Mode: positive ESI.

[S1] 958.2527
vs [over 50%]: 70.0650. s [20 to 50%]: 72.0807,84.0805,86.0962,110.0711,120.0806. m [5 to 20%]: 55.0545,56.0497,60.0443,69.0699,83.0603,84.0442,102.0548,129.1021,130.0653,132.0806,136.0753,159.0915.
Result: Low-mass fragments fit 159.0915 C10H11N2+, 136.0753 C8H10NO+, 132.0806 C9H10N+, 130.0653 C9H8N+, 129.1021 C6H13N2O+, 120.0806 C8H10N+, 110.0711 C5H8N3+, 102.0548 C4H8NO2+, 86.0962 C5H12N+, 84.0805 C5H10N+, 84.0442 C4H6NO+, 83.0603 C4H7N2+, 72.0807 C4H10N+, 70.0650 C4H8N+, 69.0699 C5H9+, 60.0443 C2H6NO+, 56.0497 C3H6N+, 55.0545 C4H7+. Commonly read as 120.0806 (phenylalanine immonium), 110.0711 (histidine immonium), 86.0962 (leucine or isoleucine immonium), though other structures fit. It comes off at 288 s.

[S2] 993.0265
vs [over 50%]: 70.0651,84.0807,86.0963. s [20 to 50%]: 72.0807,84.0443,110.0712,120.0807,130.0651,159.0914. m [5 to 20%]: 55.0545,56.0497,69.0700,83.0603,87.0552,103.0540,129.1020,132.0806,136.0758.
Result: Low-mass fragments fit 159.0914 C10H11N2+, 136.0758 C8H10NO+, 132.0806 C9H10N+, 130.0651 C9H8N+, 129.1020 C6H13N2O+, 120.0807 C8H10N+, 110.0712 C5H8N3+, 103.0540 C8H7+, 87.0552 C3H7N2O+, 86.0963 C5H12N+, 84.0807 C5H10N+, 84.0443 C4H6NO+, 83.0603 C4H7N2+, 72.0807 C4H10N+, 70.0651 C4H8N+, 69.0700 C5H9+, 56.0497 C3H6N+, 55.0545 C4H7+. Commonly read as 159.0914 (tryptophan immonium), 136.0758 (tyrosine immonium), 130.0651 (indole methylene), though other structures fit. It comes off at 288 s.

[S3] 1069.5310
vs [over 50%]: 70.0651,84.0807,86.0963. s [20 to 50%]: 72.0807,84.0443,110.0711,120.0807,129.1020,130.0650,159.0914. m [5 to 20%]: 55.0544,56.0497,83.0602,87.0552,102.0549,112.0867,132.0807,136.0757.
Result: Low-mass fragments fit 159.0914 C10H11N2+, 136.0757 C8H10NO+, 132.0807 C9H10N+, 130.0650 C9H8N+, 129.1020 C6H13N2O+, 120.0807 C8H10N+, 112.0867 C5H10N3+, 110.0711 C5H8N3+, 102.0549 C4H8NO2+, 87.0552 C3H7N2O+, 86.0963 C5H12N+, 84.0807 C5H10N+, 84.0443 C4H6NO+, 83.0602 C4H7N2+, 72.0807 C4H10N+, 70.0651 C4H8N+, 56.0497 C3H6N+, 55.0544 C4H7+. Commonly read as 159.0914 (tryptophan immonium), 136.0757 (tyrosine immonium), 130.0650 (indole methylene), though other structures fit. It comes off at 288 s.

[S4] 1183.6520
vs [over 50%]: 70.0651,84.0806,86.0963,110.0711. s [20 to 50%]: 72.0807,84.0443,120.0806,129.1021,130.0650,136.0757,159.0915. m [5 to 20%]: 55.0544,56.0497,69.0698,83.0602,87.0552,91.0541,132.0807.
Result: Low-mass fragments fit 159.0915 C10H11N2+, 136.0757 C8H10NO+, 132.0807 C9H10N+, 130.0650 C9H8N+, 129.1021 C6H13N2O+, 120.0806 C8H10N+, 110.0711 C5H8N3+, 91.0541 C7H7+, 87.0552 C3H7N2O+, 86.0963 C5H12N+, 84.0806 C5H10N+, 84.0443 C4H6NO+, 83.0602 C4H7N2+, 72.0807 C4H10N+, 70.0651 C4H8N+, 69.0698 C5H9+, 56.0497 C3H6N+, 55.0544 C4H7+. Commonly read as 159.0915 (tryptophan immonium), 136.0757 (tyrosine immonium), 130.0650 (indole methylene), though other structures fit. It comes off at 288 s.

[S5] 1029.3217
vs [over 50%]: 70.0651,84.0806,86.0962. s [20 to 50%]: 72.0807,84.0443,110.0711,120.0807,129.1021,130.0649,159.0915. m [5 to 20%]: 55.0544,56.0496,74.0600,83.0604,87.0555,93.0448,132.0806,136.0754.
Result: Low-mass fragments fit 159.0915 C10H11N2+, 136.0754 C8H10NO+, 132.0806 C9H10N+, 130.0649 C9H8N+, 129.1021 C6H13N2O+, 120.0807 C8H10N+, 110.0711 C5H8N3+, 93.0448 C5H5N2+, 87.0555 C3H7N2O+, 86.0962 C5H12N+, 84.0806 C5H10N+, 84.0443 C4H6NO+, 83.0604 C4H7N2+, 74.0600 C3H8NO+, 72.0807 C4H10N+, 70.0651 C4H8N+, 56.0496 C3H6N+, 55.0544 C4H7+. Commonly read as 159.0915 (tryptophan immonium), 136.0754 (tyrosine immonium), 130.0649 (indole methylene), though other structures fit. It comes off at 289 s.

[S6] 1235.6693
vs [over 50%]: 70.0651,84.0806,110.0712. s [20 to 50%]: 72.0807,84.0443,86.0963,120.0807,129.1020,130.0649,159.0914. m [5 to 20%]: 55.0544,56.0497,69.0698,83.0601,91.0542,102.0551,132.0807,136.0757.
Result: Low-mass fragments fit 159.0914 C10H11N2+, 136.0757 C8H10NO+, 132.0807 C9H10N+, 130.0649 C9H8N+, 129.1020 C6H13N2O+, 120.0807 C8H10N+, 110.0712 C5H8N3+, 102.0551 C4H8NO2+, 91.0542 C7H7+, 86.0963 C5H12N+, 84.0806 C5H10N+, 84.0443 C4H6NO+, 83.0601 C4H7N2+, 72.0807 C4H10N+, 70.0651 C4H8N+, 69.0698 C5H9+, 56.0497 C3H6N+, 55.0544 C4H7+. Commonly read as 159.0914 (tryptophan immonium), 136.0757 (tyrosine immonium), 130.0649 (indole methylene), though other structures fit. It comes off at 289 s.

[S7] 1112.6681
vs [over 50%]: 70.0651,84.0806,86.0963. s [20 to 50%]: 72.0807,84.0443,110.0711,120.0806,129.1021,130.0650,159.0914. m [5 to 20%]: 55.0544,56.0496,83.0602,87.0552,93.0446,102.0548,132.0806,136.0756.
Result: Tentative composition C50H90N13O15+. Another ion of the same compound would help confirm this. Estimated probability 0.66. It comes off at 289 s.
Assigned peaks: 55.0544 C4H7+; 56.0496 C3H6N+; 70.0651 C4H8N+; 72.0807 C4H10N+; 83.0602 C4H7N2+; 84.0443 C4H6NO+; 84.0806 C5H10N+; 86.0963 C5H12N+; 87.0552 C3H7N2O+; 93.0446 C5H5N2+; 102.0548 C4H8NO2+; 110.0711 C5H8N3+; 120.0806 C8H10N+; 129.1021 C6H13N2O+; 130.0650 C9H8N+; 132.0806 C9H10N+; 136.0756 C8H10NO+; 159.0914 C10H11N2+

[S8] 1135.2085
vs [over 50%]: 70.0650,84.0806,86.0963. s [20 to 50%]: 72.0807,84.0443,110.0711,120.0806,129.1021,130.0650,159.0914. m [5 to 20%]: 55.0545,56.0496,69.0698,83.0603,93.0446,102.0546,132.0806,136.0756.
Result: Low-mass fragments fit 159.0914 C10H11N2+, 136.0756 C8H10NO+, 132.0806 C9H10N+, 130.0650 C9H8N+, 129.1021 C6H13N2O+, 120.0806 C8H10N+, 110.0711 C5H8N3+, 102.0546 C4H8NO2+, 93.0446 C5H5N2+, 86.0963 C5H12N+, 84.0806 C5H10N+, 84.0443 C4H6NO+, 83.0603 C4H7N2+, 72.0807 C4H10N+, 70.0650 C4H8N+, 69.0698 C5H9+, 56.0496 C3H6N+, 55.0545 C4H7+. Commonly read as 159.0914 (tryptophan immonium), 136.0756 (tyrosine immonium), 130.0650 (indole methylene), though other structures fit. It comes off at 289 s.

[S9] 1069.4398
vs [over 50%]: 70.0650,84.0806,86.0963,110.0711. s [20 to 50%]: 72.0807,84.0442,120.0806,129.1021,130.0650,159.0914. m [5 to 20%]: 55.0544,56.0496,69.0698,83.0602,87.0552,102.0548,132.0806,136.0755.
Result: Low-mass fragments fit 159.0914 C10H11N2+, 136.0755 C8H10NO+, 132.0806 C9H10N+, 130.0650 C9H8N+, 129.1021 C6H13N2O+, 120.0806 C8H10N+, 110.0711 C5H8N3+, 102.0548 C4H8NO2+, 87.0552 C3H7N2O+, 86.0963 C5H12N+, 84.0806 C5H10N+, 84.0442 C4H6NO+, 83.0602 C4H7N2+, 72.0807 C4H10N+, 70.0650 C4H8N+, 69.0698 C5H9+, 56.0496 C3H6N+, 55.0544 C4H7+. Commonly read as 159.0914 (tryptophan immonium), 136.0755 (tyrosine immonium), 130.0650 (indole methylene), though other structures fit. It comes off at 289 s.

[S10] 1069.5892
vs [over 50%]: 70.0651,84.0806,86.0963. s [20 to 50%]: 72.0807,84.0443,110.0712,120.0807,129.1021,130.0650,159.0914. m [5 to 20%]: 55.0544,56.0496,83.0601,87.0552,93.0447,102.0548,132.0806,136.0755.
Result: Low-mass fragments fit 159.0914 C10H11N2+, 136.0755 C8H10NO+, 132.0806 C9H10N+, 130.0650 C9H8N+, 129.1021 C6H13N2O+, 120.0807 C8H10N+, 110.0712 C5H8N3+, 102.0548 C4H8NO2+, 93.0447 C5H5N2+, 87.0552 C3H7N2O+, 86.0963 C5H12N+, 84.0806 C5H10N+, 84.0443 C4H6NO+, 83.0601 C4H7N2+, 72.0807 C4H10N+, 70.0651 C4H8N+, 56.0496 C3H6N+, 55.0544 C4H7+. Commonly read as 159.0914 (tryptophan immonium), 136.0755 (tyrosine immonium), 130.0650 (indole methylene), though other structures fit. It comes off at 290 s.

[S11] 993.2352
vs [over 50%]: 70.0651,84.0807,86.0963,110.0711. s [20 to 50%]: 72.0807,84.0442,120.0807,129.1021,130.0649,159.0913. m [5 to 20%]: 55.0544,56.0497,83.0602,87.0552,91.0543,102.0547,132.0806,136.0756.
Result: Low-mass fragments fit 159.0913 C10H11N2+, 136.0756 C8H10NO+, 132.0806 C9H10N+, 130.0649 C9H8N+, 129.1021 C6H13N2O+, 120.0807 C8H10N+, 110.0711 C5H8N3+, 102.0547 C4H8NO2+, 91.0543 C7H7+, 87.0552 C3H7N2O+, 86.0963 C5H12N+, 84.0807 C5H10N+, 84.0442 C4H6NO+, 83.0602 C4H7N2+, 72.0807 C4H10N+, 70.0651 C4H8N+, 56.0497 C3H6N+, 55.0544 C4H7+. Commonly read as 159.0913 (tryptophan immonium), 136.0756 (tyrosine immonium), 130.0649 (indole methylene), though other structures fit. It comes off at 290 s.

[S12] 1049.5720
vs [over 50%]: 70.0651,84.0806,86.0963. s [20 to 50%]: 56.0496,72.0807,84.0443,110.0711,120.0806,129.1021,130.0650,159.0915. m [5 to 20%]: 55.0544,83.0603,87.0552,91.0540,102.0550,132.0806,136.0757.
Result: Low-mass fragments fit 159.0915 C10H11N2+, 136.0757 C8H10NO+, 132.0806 C9H10N+, 130.0650 C9H8N+, 129.1021 C6H13N2O+, 120.0806 C8H10N+, 110.0711 C5H8N3+, 102.0550 C4H8NO2+, 91.0540 C7H7+, 87.0552 C3H7N2O+, 86.0963 C5H12N+, 84.0806 C5H10N+, 84.0443 C4H6NO+, 83.0603 C4H7N2+, 72.0807 C4H10N+, 70.0651 C4H8N+, 56.0496 C3H6N+, 55.0544 C4H7+. Commonly read as 159.0915 (tryptophan immonium), 136.0757 (tyrosine immonium), 130.0650 (indole methylene), though other structures fit. It comes off at 290 s.

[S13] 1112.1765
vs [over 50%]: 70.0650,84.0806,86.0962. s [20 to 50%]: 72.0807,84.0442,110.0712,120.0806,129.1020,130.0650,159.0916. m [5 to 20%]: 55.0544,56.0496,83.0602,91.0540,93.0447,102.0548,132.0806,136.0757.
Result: Low-mass fragments fit 159.0916 C10H11N2+, 136.0757 C8H10NO+, 132.0806 C9H10N+, 130.0650 C9H8N+, 129.1020 C6H13N2O+, 120.0806 C8H10N+, 110.0712 C5H8N3+, 102.0548 C4H8NO2+, 93.0447 C5H5N2+, 91.0540 C7H7+, 86.0962 C5H12N+, 84.0806 C5H10N+, 84.0442 C4H6NO+, 83.0602 C4H7N2+, 72.0807 C4H10N+, 70.0650 C4H8N+, 56.0496 C3H6N+, 55.0544 C4H7+. Commonly read as 159.0916 (tryptophan immonium), 136.0757 (tyrosine immonium), 130.0650 (indole methylene), though other structures fit. It comes off at 290 s.

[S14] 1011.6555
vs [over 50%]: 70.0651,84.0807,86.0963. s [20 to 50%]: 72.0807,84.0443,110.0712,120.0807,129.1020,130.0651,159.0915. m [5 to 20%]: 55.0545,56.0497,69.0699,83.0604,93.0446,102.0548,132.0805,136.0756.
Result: Low-mass fragments fit 159.0915 C10H11N2+, 136.0756 C8H10NO+, 132.0805 C9H10N+, 130.0651 C9H8N+, 129.1020 C6H13N2O+, 120.0807 C8H10N+, 110.0712 C5H8N3+, 102.0548 C4H8NO2+, 93.0446 C5H5N2+, 86.0963 C5H12N+, 84.0807 C5H10N+, 84.0443 C4H6NO+, 83.0604 C4H7N2+, 72.0807 C4H10N+, 70.0651 C4H8N+, 69.0699 C5H9+, 56.0497 C3H6N+, 55.0545 C4H7+. Commonly read as 159.0915 (tryptophan immonium), 136.0756 (tyrosine immonium), 130.0651 (indole methylene), though other structures fit. It comes off at 291 s.

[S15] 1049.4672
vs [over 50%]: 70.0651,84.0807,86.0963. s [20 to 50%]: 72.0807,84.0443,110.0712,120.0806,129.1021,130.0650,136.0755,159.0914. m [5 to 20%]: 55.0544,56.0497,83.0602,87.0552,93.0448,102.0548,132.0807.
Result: Low-mass fragments fit 159.0914 C10H11N2+, 136.0755 C8H10NO+, 132.0807 C9H10N+, 130.0650 C9H8N+, 129.1021 C6H13N2O+, 120.0806 C8H10N+, 110.0712 C5H8N3+, 102.0548 C4H8NO2+, 93.0448 C5H5N2+, 87.0552 C3H7N2O+, 86.0963 C5H12N+, 84.0807 C5H10N+, 84.0443 C4H6NO+, 83.0602 C4H7N2+, 72.0807 C4H10N+, 70.0651 C4H8N+, 56.0497 C3H6N+, 55.0544 C4H7+. Commonly read as 159.0914 (tryptophan immonium), 136.0755 (tyrosine immonium), 130.0650 (indole methylene), though other structures fit. It comes off at 291 s.

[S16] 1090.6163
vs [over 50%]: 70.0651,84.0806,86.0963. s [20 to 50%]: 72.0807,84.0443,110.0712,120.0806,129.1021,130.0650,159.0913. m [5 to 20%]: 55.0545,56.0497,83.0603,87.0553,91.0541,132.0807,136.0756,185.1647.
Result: Tentative composition C52H85N10O15+. The selected precursor is its M+1 isotope peak. Estimated probability 0.71. It comes off at 292 s.

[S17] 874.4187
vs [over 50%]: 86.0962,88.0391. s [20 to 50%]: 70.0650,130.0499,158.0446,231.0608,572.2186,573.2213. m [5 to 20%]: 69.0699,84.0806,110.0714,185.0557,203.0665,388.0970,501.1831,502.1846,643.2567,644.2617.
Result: Low-mass fragments fit 158.0446 C6H8NO4+, 130.0499 C5H8NO3+, 110.0714 C5H8N3+, 88.0391 C3H6NO2+, 86.0962 C5H12N+, 84.0806 C5H10N+, 70.0650 C4H8N+, 69.0699 C5H9+. Commonly read as 86.0962 (leucine or isoleucine immonium), 70.0650 (proline immonium), though other structures fit. It comes off at 292 s.

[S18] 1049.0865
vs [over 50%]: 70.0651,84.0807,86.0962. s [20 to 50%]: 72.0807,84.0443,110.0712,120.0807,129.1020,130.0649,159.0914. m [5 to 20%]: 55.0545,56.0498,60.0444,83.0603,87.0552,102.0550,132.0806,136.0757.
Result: Low-mass fragments fit 159.0914 C10H11N2+, 136.0757 C8H10NO+, 132.0806 C9H10N+, 130.0649 C9H8N+, 129.1020 C6H13N2O+, 120.0807 C8H10N+, 110.0712 C5H8N3+, 102.0550 C4H8NO2+, 87.0552 C3H7N2O+, 86.0962 C5H12N+, 84.0807 C5H10N+, 84.0443 C4H6NO+, 83.0603 C4H7N2+, 72.0807 C4H10N+, 70.0651 C4H8N+, 60.0444 C2H6NO+, 56.0498 C3H6N+, 55.0545 C4H7+. Commonly read as 159.0914 (tryptophan immonium), 136.0757 (tyrosine immonium), 130.0649 (indole methylene), though other structures fit. It comes off at 292 s.

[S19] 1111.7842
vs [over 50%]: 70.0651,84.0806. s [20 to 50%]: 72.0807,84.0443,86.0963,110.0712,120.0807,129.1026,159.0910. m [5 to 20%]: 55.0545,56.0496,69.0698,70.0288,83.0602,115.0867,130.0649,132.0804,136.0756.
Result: Low-mass fragments fit 159.0910 C10H11N2+, 136.0756 C8H10NO+, 132.0804 C9H10N+, 130.0649 C9H8N+, 129.1026 C6H13N2O+, 120.0807 C8H10N+, 115.0867 C5H11N2O+, 110.0712 C5H8N3+, 86.0963 C5H12N+, 84.0806 C5H10N+, 84.0443 C4H6NO+, 83.0602 C4H7N2+, 72.0807 C4H10N+, 70.0651 C4H8N+, 70.0288 C3H4NO+, 69.0698 C5H9+, 56.0496 C3H6N+, 55.0545 C4H7+. Commonly read as 159.0910 (tryptophan immonium), 136.0756 (tyrosine immonium), 130.0649 (indole methylene), though other structures fit. It comes off at 293 s.

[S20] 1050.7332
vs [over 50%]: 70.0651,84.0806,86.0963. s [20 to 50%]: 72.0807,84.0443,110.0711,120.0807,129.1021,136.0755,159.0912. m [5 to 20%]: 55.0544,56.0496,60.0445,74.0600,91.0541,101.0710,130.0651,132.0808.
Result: Low-mass fragments fit 159.0912 C10H11N2+, 136.0755 C8H10NO+, 132.0808 C9H10N+, 130.0651 C9H8N+, 129.1021 C6H13N2O+, 120.0807 C8H10N+, 110.0711 C5H8N3+, 101.0710 C4H9N2O+, 91.0541 C7H7+, 86.0963 C5H12N+, 84.0806 C5H10N+, 84.0443 C4H6NO+, 74.0600 C3H8NO+, 72.0807 C4H10N+, 70.0651 C4H8N+, 60.0445 C2H6NO+, 56.0496 C3H6N+, 55.0544 C4H7+. Commonly read as 159.0912 (tryptophan immonium), 136.0755 (tyrosine immonium), 130.0651 (indole methylene), though other structures fit. It comes off at 293 s.

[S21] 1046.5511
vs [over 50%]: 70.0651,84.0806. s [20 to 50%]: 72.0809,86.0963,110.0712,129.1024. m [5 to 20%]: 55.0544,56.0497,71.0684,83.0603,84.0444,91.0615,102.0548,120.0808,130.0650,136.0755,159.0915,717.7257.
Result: Tentative composition C52H88NO16S2+. Another ion of the same compound would help confirm this. Estimated probability 0.82. It comes off at 294 s.
Assigned peaks: 55.0544 C4H7+; 56.0497 C3H6N+; 70.0651 C4H8N+; 72.0809 C4H10N+; 84.0444 C4H6NO+; 84.0806 C5H10N+; 86.0963 C5H12N+; 102.0548 C4H8NO2+; 120.0808 C8H10N+; 130.0650 C9H8N+; 136.0755 C8H10NO+

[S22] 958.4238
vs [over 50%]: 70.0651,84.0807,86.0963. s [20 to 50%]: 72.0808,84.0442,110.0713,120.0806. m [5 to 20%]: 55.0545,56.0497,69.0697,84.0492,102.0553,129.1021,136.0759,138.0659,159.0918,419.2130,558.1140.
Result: Low-mass fragments fit 159.0918 C10H11N2+, 138.0659 C6H8N3O+, 136.0759 C8H10NO+, 129.1021 C6H13N2O+, 120.0806 C8H10N+, 110.0713 C5H8N3+, 102.0553 C4H8NO2+, 86.0963 C5H12N+, 84.0807 C5H10N+, 84.0442 C4H6NO+, 72.0808 C4H10N+, 70.0651 C4H8N+, 69.0697 C5H9+, 56.0497 C3H6N+, 55.0545 C4H7+. Commonly read as 136.0759 (tyrosine immonium), 120.0806 (phenylalanine immonium), 110.0713 (histidine immonium), though other structures fit. It comes off at 294 s.

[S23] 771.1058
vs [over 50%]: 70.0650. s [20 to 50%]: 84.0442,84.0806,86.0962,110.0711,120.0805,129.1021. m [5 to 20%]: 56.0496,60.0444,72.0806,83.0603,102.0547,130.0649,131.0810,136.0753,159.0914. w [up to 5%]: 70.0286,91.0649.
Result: Low-mass fragments fit 159.0914 C10H11N2+, 136.0753 C8H10NO+, 131.0810 C5H11N2O2+, 130.0649 C9H8N+, 129.1021 C6H13N2O+, 120.0805 C8H10N+, 110.0711 C5H8N3+, 102.0547 C4H8NO2+, 86.0962 C5H12N+, 84.0806 C5H10N+, 84.0442 C4H6NO+, 83.0603 C4H7N2+, 72.0806 C4H10N+, 70.0650 C4H8N+, 60.0444 C2H6NO+, 56.0496 C3H6N+. Commonly read as 120.0805 (phenylalanine immonium), 110.0711 (histidine immonium), 86.0962 (leucine or isoleucine immonium), though other structures fit. It comes off at 294 s.

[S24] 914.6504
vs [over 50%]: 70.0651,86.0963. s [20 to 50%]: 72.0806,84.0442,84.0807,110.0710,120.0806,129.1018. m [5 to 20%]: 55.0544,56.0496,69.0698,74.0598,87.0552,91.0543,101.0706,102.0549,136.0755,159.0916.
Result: Low-mass fragments fit 159.0916 C10H11N2+, 136.0755 C8H10NO+, 129.1018 C6H13N2O+, 120.0806 C8H10N+, 110.0710 C5H8N3+, 102.0549 C4H8NO2+, 101.0706 C4H9N2O+, 91.0543 C7H7+, 87.0552 C3H7N2O+, 86.0963 C5H12N+, 84.0807 C5H10N+, 84.0442 C4H6NO+, 74.0598 C3H8NO+, 72.0806 C4H10N+, 70.0651 C4H8N+, 69.0698 C5H9+, 56.0496 C3H6N+, 55.0544 C4H7+. Commonly read as 120.0806 (phenylalanine immonium), 110.0710 (histidine immonium), 86.0963 (leucine or isoleucine immonium), though other structures fit. It comes off at 295 s.

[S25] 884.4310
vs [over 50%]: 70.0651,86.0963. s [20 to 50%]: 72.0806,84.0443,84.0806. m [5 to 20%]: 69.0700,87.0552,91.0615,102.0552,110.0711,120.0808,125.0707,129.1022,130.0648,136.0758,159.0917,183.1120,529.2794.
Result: Low-mass fragments fit 159.0917 C10H11N2+, 136.0758 C8H10NO+, 130.0648 C9H8N+, 129.1022 C6H13N2O+, 125.0707 C6H9N2O+, 120.0808 C8H10N+, 110.0711 C5H8N3+, 102.0552 C4H8NO2+, 87.0552 C3H7N2O+, 86.0963 C5H12N+, 84.0806 C5H10N+, 84.0443 C4H6NO+, 72.0806 C4H10N+, 70.0651 C4H8N+, 69.0700 C5H9+. Commonly read as 110.0711 (histidine immonium), 86.0963 (leucine or isoleucine immonium), 84.0806 (lysine or pipecolate immonium), though other structures fit. It comes off at 295 s.

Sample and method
Organism: Mus musculus
Mass spectrometer: Q Exactive
Preparation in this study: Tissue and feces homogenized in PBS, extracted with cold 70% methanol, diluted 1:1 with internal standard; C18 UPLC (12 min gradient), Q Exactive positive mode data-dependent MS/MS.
Genotype: wild type
Extract: 70% methanol
Material: feces
Title: BAAT knockout mouse metabolome
MassIVE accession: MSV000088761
